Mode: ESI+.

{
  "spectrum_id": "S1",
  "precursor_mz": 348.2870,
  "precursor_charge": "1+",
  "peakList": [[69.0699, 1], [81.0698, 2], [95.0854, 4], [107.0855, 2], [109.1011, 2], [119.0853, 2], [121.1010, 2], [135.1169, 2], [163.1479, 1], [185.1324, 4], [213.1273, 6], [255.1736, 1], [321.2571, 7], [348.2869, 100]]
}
Low-mass fragments fit 135.1169 C10H15+, 119.0853 C9H11+, 109.1011 C8H13+, 107.0855 C8H11+, 95.0854 C7H11+, 81.0698 C6H9+, 69.0699 C5H9+. Retention time: 459 s.

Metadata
Organism or sample type: Alternaria
Acquired on: Q Exactive
Method: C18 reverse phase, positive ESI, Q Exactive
Time: 3 weeks
Material: fungal culture extract
Extract: ethyl acetate
Title: Chemical and Genetic Fungal Diversity
Tags: LCMS, ALTERNARIA
